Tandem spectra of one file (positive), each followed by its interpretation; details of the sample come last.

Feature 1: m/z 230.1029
86.0969 | 999 <C5H12N+>
87.0974 | 75
97.0995 | 73
172.9566 | 57
178.0603 | 87
179.0789 | 59
183.1498 | 61
184.0992 | 89
185.1667 | 83
199.0560 | 97
199.1385 | 57
207.9853 | 65
212.0958 | 142
227.1210 | 73
Annotation: Ion formula probably C10H16NO5+. Class: Carboxylic acids and derivatives. Estimated probability 0.79. Eluted at 73 s.

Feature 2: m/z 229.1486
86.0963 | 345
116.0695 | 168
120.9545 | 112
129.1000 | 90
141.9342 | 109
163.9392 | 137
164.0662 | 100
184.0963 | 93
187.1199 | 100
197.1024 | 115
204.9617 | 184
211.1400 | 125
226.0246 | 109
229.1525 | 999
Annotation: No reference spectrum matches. Formula: undetermined. Fragments with one fitting formula: 86.0963 C5H12N+. Commonly read as 86.0963 (leucine or isoleucine immonium), though other structures fit. Eluted at 84 s.

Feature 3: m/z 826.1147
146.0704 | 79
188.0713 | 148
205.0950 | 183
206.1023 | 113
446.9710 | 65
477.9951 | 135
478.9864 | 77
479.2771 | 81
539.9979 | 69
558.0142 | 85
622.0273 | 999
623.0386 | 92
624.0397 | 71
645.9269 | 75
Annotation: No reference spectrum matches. Formula: undetermined. Fragments with one fitting formula: 146.0704 C8H8N3+. Eluted at 88 s.

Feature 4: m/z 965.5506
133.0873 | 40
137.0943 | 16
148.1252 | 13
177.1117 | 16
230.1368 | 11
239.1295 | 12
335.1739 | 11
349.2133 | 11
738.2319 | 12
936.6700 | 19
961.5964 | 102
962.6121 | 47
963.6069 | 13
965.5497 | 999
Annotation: Ion formula probably C42H86NaO22+. This ion alone may not settle the call. Eluted at 204 s.

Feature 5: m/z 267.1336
116.0725 | 106
120.0799 | 999 <C8H10N+>
121.0838 | 292
123.0529 | 81
125.0572 | 97
128.0630 | 81
134.0934 | 81
172.0319 | 97
176.0172 | 125
207.1127 | 95 <C11H15N2O2+ (loss of C2H4O2)>
214.9984 | 79
220.0492 | 89
239.0668 | 87
249.1159 | 89
Annotation: C13H19N2O4+; most likely C13H18N2O4 as [M+H]+. No structure assigned. Class: Carboxylic acids and derivatives. Estimated probability 0.83. Eluted at 40 s.

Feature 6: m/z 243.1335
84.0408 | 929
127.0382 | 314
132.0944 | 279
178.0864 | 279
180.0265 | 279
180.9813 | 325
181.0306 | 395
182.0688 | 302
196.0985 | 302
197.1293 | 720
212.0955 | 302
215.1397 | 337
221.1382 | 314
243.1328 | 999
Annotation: Ion formula probably C11H19N2O4+. A better scan would help confirm this. Eluted at 55 s.

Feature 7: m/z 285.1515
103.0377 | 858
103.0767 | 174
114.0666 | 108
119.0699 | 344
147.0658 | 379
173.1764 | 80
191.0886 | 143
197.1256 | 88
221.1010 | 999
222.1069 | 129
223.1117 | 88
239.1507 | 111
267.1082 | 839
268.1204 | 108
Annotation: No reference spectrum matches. Formula: undetermined. Fragments with one fitting formula: 119.0699 C5H11O3+, 103.0377 C4H7O3+. Eluted at 105 s.

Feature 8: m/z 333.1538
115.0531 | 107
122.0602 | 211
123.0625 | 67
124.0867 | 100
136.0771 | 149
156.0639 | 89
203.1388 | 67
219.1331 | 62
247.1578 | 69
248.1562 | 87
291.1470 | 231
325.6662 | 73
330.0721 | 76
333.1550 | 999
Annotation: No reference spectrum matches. Formula: undetermined. Fragments with one fitting formula: 122.0602 C7H8NO+, 115.0531 C9H7+. Eluted at 123 s.

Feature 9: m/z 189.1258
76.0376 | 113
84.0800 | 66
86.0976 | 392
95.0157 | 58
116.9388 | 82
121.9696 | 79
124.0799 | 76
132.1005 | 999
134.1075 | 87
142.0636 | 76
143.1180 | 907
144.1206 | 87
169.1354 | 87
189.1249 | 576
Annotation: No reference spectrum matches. Formula: undetermined. Eluted at 58 s.

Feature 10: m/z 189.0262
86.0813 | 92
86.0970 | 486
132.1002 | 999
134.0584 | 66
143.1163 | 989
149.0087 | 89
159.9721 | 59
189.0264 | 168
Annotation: Ion formula probably C7H6N2NaO3+. This ion alone may not settle the call. Much of the strong signal is not assigned to this ion. Eluted at 62 s.

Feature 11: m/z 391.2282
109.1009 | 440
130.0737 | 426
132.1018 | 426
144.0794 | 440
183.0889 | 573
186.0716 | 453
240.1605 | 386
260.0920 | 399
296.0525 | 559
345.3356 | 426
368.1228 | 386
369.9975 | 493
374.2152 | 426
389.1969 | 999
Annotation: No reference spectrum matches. Formula: undetermined. Fragments with one fitting formula: 132.1018 C6H14NO2+, 109.1009 C8H13+. Eluted at 125 s.

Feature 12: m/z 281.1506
84.0820 | 101
92.0554 | 126
97.0664 | 75
116.0702 | 220 <C5H10NO2+>
118.0823 | 101
120.0807 | 135 <C8H10N+>
136.0749 | 999 <C8H10NO+>
137.0797 | 173
138.0558 | 79
182.0816 | 79 <C9H12NO3+ (loss of C5H9NO)>
194.9655 | 75
224.9278 | 104
262.1207 | 91
263.8983 | 85
Annotation: [M+H]+ of C14H20N2O4; a weak lead is Tyrosyl-Valine, CC(C)C(NC(=O)C(N)Cc1ccc(O)cc1)C(=O)O or something close to it. Class: Carboxylic acids and derivatives. Estimated probability 0.51. Eluted at 68 s.
Possible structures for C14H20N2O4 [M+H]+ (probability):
  Tyrosyl-Valine, CC(C)C(NC(=O)C(N)Cc1ccc(O)cc1)C(=O)O: 25%
  Val-Tyr, CC(C)C(N)C(=O)NC(Cc1ccc(O)cc1)C(=O)O: 3%
  not listed: 72%

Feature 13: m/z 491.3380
145.1022 | 367
163.1484 | 432 <C12H19+>
173.1327 | 238 <C13H17+>
175.1483 | 215 <C13H19+>
187.1470 | 261 <C14H19+>
191.1419 | 242 <C13H19O+>
205.1621 | 196
217.1567 | 275
263.1654 | 427
264.1612 | 196
437.3065 | 590 <C29H41O3+ (loss of 3 H2O)>
455.3156 | 999 <C29H43O4+ (loss of 2 H2O)>
456.3204 | 337
491.3409 | 316 <precursor>
Annotation: Ion formula probably C29H47O6+. Estimated probability 0.85. Eluted at 232 s.

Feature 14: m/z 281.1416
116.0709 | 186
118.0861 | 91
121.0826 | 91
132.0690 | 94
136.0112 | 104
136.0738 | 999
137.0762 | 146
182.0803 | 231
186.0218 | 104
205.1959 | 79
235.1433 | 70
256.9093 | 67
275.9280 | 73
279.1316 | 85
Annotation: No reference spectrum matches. Formula: undetermined. Eluted at 66 s.

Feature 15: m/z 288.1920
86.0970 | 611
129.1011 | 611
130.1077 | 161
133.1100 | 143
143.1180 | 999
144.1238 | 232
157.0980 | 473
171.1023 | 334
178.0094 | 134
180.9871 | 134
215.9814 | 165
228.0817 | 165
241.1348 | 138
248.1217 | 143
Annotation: Ion formula probably C13H26N3O4+. Eluted at 137 s.

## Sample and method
Source: Homo sapiens
Instrument: maXis impact HD
Material: stool (fecal swab)
Method: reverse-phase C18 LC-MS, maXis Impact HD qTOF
Extract: 90% ethanol-water
Project: American Gut Phase 1 - Metabolomics
